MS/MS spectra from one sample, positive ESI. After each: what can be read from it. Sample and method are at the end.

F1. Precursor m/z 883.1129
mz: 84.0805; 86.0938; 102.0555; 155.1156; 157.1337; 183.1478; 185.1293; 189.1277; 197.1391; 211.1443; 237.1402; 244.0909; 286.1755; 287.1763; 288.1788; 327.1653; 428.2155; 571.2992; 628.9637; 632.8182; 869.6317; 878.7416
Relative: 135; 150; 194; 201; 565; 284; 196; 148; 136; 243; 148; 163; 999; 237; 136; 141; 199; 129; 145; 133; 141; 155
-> Low-mass fragments fit 102.0555 C4H8NO2+, 84.0805 C5H10N+. tR 3.8 min.

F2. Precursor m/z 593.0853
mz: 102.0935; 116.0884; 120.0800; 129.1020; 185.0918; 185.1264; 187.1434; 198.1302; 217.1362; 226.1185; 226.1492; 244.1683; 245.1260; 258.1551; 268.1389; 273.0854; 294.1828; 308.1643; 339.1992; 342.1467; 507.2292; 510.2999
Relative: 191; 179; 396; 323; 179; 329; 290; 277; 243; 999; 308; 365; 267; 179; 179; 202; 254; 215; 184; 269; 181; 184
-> Not annotated. tR 4.0 min.

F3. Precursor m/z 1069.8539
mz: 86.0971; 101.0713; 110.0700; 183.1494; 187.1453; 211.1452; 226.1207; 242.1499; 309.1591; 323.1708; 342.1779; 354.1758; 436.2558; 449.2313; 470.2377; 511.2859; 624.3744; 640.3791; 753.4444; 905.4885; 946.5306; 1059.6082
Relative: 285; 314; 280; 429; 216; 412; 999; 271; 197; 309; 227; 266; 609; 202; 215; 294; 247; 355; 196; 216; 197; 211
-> Low-mass fragments fit 101.0713 C4H9N2O+, 86.0971 C5H12N+. tR 5.0 min.

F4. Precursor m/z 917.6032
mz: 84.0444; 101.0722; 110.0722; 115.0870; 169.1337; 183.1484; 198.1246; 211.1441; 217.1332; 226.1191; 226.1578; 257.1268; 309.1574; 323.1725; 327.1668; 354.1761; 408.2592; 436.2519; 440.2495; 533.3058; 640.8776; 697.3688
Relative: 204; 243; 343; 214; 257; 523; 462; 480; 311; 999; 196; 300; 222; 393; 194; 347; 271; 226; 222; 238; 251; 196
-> Low-mass fragments fit 115.0870 C5H11N2O+, 101.0722 C4H9N2O+. tR 5.0 min.

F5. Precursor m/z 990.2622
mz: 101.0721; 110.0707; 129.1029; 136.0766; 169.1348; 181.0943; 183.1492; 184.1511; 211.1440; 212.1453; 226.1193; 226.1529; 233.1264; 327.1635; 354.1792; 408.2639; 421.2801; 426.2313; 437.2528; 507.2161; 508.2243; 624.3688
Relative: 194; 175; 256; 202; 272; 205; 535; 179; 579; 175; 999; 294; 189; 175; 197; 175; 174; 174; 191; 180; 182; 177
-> Low-mass fragments fit 101.0721 C4H9N2O+. tR 5.1 min.

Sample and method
Species: Homo sapiens
Instrument: maXis
Study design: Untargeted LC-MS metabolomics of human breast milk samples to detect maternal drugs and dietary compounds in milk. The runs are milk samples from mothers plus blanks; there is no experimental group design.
Run details: method: RPLC positive mode, maXis impact HD; material: breast milk
Data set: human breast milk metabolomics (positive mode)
Tags: breast milk, prenatal, drugs
Accession: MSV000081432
